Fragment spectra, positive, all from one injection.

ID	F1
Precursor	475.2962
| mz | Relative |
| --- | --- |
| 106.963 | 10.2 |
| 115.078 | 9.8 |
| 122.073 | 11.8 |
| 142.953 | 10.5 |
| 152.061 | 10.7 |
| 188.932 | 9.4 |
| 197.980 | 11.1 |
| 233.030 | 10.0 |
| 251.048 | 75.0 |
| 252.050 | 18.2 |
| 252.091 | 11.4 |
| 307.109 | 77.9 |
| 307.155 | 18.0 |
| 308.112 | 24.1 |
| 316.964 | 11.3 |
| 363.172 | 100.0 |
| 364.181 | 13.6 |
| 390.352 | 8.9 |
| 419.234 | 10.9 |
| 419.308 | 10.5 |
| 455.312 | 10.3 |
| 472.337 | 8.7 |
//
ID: Tentative composition C28H44O4P+. Class: Organic phosphoric acids and derivatives. tR 519 s.
Structure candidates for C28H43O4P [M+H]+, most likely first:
CC(C)(C)CC(C)(C)c1ccc(OP(=O)(O)Oc2ccc(C(C)(C)CC(C)(C)C)cc2)cc1 (0.19)
bis(4-tert-butylphenyl) 2-ethylhexyl phosphate, CCCCC(CC)COP(=O)(Oc1ccc(C(C)(C)C)cc1)Oc1ccc(C(C)(C)C)cc1 (0.11)
bis(4-octylphenyl) hydrogen phosphate, CCCCCCCCc1ccc(OP(=O)(O)Oc2ccc(CCCCCCCC)cc2)cc1 (0.07)
bis(2,4-ditert-butylphenyl) hydrogen phosphate, CC(C)(C)c1ccc(OP(=O)(O)Oc2ccc(C(C)(C)C)cc2C(C)(C)C)c(C(C)(C)C)c1 (0.07)
none of these (0.56)
Peak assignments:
419.234 C24H36O4P+ (C4H8 lost)
364.181 C20H29O4P+•
363.172 C20H28O4P+
307.109 C16H20O4P+
252.091 C13H17O3P+•
251.048 C12H12O4P+
152.061 C12H8+•
142.953 C4O4P+
122.073 C8H10O+•

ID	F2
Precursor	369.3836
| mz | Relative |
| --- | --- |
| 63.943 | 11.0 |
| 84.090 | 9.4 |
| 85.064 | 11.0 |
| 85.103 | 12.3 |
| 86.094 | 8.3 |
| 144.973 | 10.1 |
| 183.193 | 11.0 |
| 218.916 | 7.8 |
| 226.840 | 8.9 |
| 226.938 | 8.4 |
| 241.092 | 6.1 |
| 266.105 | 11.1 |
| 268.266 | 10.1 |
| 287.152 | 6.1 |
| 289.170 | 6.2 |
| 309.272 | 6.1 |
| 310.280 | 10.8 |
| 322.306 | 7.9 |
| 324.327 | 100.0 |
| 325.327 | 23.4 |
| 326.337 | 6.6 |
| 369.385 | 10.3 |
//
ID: Tentative composition C23H49N2O+. tR 473 s.
Structure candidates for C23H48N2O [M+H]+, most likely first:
Stearamidopropyl dimethylamine, CCCCCCCCCCCCCCCCCC(=O)NCCCN(C)C (0.46)
N-[3-(dimethylamino)propyl]-16-methylheptadecanamide, CC(C)CCCCCCCCCCCCCCC(=O)NCCCN(C)C (0.10)
N-[1-(dimethylamino)propan-2-yl]octadecanamide, CCCCCCCCCCCCCCCCCC(=O)NC(C)CN(C)C (0.05)
none of these (0.39)
Peak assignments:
369.385 C23H49N2O+ (precursor)
324.327 C21H42NO+ (C2H7N lost)
85.064 C5H9O+

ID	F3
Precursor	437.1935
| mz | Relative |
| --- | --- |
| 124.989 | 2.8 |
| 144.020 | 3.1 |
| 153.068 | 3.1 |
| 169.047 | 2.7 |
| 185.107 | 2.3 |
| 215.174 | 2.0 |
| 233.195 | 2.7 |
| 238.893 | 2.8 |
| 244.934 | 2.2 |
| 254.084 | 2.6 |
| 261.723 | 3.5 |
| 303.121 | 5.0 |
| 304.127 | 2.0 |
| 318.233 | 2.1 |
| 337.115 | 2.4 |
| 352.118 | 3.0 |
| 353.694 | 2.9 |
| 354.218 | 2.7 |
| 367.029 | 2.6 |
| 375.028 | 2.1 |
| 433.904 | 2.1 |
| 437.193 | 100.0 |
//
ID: Tentative composition C24H30NaO6+. tR 371 s.

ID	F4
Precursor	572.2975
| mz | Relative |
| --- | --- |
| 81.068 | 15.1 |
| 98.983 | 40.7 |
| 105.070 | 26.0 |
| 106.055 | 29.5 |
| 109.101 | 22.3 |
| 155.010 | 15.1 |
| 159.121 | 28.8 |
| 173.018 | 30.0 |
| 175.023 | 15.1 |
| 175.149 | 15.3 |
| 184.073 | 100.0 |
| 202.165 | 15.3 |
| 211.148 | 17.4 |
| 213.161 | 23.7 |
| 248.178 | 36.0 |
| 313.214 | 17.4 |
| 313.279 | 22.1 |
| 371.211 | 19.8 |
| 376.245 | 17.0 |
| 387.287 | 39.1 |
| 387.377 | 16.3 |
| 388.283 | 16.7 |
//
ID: Tentative composition C28H47NO9P+. tR 400 s.
Peak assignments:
388.283 C24H38NO3+
387.287 C25H39O3+
371.211 C22H29NO4+•
313.214 C14H34O5P+
211.148 C16H19+
184.073 C5H15NO4P+
175.149 C13H19+
175.023 C6H7O6+
155.010 C3H8O5P+
109.101 C8H13+
105.070 C8H9+

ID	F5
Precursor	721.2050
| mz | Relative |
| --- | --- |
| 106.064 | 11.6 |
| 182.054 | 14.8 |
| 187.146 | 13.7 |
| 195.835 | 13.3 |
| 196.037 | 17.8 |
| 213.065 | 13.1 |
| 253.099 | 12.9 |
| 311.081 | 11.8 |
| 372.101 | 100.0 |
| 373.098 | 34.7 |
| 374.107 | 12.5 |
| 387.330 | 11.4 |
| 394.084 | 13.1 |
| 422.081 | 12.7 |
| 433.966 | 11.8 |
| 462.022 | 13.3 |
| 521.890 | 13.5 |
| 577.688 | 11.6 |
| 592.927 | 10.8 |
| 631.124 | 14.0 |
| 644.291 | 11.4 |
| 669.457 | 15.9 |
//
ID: Tentative composition C32H38N6NaO8S2+. This ion alone may not settle the call. tR 194 s.
Peak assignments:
106.064 C7H8N+

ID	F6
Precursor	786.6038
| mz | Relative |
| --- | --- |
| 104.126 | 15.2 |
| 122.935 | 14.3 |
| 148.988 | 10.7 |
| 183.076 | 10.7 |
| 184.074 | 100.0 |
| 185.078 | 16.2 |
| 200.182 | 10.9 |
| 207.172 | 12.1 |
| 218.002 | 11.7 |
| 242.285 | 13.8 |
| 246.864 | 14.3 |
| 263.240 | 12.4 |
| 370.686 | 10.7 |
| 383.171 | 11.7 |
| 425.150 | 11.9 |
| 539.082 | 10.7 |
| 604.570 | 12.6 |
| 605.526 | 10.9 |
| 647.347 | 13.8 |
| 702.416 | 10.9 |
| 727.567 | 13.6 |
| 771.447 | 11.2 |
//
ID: Composition C44H85NO8P+; not identified further. This scan alone may not settle the call. tR 490 s.

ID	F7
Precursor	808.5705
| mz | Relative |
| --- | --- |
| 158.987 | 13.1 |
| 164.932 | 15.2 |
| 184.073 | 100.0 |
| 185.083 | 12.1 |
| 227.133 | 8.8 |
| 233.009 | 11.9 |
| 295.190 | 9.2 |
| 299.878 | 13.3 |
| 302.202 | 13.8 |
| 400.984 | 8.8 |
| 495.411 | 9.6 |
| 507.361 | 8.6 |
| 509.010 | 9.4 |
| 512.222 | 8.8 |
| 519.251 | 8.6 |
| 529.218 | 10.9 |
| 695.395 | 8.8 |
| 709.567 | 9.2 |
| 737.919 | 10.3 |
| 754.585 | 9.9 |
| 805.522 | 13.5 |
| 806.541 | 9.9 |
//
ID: C42H83NO11P+; most likely C42H82NO11P as [M+H]+. No structure assigned. tR 529 s.
Structure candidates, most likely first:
CCCCCCCCCCCCCCCC(=O)OCC(COP(=O)([O-])OCC[N+](C)(C)C)OC(=O)CCCCCCCC1OOC(CCCCCCCC)O1 as [M+H]+ (0.39)
CCCCCCCCCCCCCCCC(=O)OCC(COP(=O)(O)OCC[N+](C)(C)C)OC(=O)CCCCCCCC1OOOC1CCCCCCCC as [M]+ (0.03)
none of these (0.58)
Peak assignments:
295.190 C17H27O4+
185.083 C12H11NO+•
184.073 C5H15NO4P+

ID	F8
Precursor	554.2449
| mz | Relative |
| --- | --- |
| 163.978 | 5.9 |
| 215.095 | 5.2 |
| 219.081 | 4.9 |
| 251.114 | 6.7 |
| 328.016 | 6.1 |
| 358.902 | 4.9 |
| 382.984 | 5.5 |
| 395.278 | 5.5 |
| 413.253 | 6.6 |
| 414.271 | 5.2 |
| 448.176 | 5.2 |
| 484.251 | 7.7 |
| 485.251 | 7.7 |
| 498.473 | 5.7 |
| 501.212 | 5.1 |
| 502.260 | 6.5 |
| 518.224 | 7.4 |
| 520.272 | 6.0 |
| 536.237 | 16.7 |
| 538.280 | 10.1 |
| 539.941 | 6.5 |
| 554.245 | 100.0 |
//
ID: Neutral losses: H2O to 536.237, 2 H2O to 518.224. tR 287 s.

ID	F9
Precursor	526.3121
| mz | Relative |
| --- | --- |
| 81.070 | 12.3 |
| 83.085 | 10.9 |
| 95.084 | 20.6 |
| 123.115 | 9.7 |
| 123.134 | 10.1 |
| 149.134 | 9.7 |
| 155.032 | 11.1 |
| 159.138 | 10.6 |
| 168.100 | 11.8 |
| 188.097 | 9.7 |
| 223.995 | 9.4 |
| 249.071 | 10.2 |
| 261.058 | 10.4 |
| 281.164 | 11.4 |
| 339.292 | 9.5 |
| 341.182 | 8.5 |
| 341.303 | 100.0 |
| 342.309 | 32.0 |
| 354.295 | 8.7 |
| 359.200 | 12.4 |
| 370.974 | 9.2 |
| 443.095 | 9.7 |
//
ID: Tentative composition C24H49NO9P+. This scan alone may not settle the call. tR 433 s.

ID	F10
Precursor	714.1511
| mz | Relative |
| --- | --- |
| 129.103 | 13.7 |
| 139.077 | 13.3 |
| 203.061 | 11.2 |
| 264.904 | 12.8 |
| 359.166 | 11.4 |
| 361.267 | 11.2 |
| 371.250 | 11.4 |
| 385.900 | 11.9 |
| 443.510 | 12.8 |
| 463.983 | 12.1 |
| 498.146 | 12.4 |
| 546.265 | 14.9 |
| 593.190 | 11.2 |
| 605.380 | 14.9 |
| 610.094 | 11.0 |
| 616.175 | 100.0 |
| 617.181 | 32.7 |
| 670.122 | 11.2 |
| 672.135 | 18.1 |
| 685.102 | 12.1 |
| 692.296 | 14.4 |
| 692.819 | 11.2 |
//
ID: Neutral losses: H3PO4 to 616.175. Fragments with one fitting formula: 129.103 C6H13N2O+. tR 382 s.

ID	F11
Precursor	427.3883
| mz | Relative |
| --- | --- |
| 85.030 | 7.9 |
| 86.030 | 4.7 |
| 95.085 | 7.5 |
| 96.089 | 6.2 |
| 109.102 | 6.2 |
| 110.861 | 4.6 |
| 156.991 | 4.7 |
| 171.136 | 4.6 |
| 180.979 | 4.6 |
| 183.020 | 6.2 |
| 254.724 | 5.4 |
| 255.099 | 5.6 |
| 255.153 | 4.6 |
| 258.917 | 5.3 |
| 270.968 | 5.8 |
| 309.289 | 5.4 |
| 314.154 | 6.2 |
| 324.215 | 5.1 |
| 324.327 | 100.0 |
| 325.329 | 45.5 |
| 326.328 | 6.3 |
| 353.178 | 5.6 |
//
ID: C25H51N2O3+; most likely C25H50N2O3 as [M+H]+. No structure assigned. tR 447 s.
Structure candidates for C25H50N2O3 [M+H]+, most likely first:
carboxymethyl-dimethyl-[3-(octadecanoylamino)propyl]azanium, CCCCCCCCCCCCCCCCCC(=O)NCCC[N+](C)(C)CC(=O)[O-] (0.38)
CC(C)CCCCCCCCCCCCCCC(=O)NCCC[N+](C)(C)CC(=O)[O-] (0.07)
none of these (0.55)
Peak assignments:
324.327 C21H42NO+
309.289 C19H37N2O+
95.085 C7H11+

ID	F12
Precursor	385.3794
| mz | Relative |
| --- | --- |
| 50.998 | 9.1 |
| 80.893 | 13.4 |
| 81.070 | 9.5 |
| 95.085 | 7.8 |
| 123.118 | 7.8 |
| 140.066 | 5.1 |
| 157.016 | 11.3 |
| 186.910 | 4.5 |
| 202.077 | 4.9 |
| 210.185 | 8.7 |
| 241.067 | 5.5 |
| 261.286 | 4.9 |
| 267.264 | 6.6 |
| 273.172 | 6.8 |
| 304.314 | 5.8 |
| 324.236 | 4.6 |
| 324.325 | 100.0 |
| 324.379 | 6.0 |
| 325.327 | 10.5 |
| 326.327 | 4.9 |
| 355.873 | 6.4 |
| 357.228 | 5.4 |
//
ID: Tentative composition C23H49N2O2+. This scan alone may not settle the call. tR 462 s.
Structure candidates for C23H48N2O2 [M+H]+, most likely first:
N,N-dimethyl-3-(octadecanoylamino)propan-1-amine oxide, CCCCCCCCCCCCCCCCCC(=O)NCCC[N+](C)(C)[O-] (0.13)
none of these (0.87)
Peak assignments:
324.325 C21H42NO+ (C2H7NO lost)
210.185 C13H24NO+
95.085 C7H11+
81.070 C6H9+

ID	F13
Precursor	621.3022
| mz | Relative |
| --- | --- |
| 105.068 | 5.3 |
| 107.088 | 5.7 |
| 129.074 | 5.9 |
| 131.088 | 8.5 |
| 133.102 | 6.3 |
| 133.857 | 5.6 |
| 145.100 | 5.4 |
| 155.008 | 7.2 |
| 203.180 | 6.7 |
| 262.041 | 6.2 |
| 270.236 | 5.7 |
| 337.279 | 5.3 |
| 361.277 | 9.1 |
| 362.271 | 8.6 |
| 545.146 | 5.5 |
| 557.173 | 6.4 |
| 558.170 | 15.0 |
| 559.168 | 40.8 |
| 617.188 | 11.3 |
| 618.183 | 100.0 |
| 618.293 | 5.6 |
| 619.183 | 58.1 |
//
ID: Tentative composition C34H46NaO9+. This scan alone may not settle the call. Some main peaks are unassigned, so the spectrum may be mixed. tR 388 s.

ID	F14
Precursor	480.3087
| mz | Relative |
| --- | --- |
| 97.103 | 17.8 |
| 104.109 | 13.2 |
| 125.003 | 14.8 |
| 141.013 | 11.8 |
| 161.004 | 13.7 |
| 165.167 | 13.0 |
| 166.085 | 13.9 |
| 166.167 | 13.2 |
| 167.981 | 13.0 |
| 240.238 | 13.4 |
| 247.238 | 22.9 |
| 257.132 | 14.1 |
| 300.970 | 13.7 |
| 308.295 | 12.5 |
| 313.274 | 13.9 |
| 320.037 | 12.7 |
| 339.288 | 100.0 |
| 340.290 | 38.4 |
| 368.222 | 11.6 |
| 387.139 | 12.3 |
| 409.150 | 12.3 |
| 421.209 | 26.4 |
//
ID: Tentative composition C23H47NO7P+. tR 416 s.

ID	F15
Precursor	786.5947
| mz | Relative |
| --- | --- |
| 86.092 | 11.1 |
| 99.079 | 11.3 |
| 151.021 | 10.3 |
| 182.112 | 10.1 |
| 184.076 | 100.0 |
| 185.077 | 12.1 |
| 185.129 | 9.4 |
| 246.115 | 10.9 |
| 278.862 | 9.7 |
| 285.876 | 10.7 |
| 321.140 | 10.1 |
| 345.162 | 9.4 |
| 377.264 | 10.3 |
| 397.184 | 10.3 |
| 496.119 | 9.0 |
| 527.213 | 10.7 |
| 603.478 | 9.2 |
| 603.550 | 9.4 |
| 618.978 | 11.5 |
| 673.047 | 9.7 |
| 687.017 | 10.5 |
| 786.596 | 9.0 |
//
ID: Tentative composition C44H85NO8P+. This scan alone may not settle the call. tR 489 s.

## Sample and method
Sample origin: Mus musculus
Mass spectrometer: maXis
Sex: female
Genotype: specific pathogen free
Health: healthy
Method: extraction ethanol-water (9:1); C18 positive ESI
Extract: ethanol-water (9:1)
Title: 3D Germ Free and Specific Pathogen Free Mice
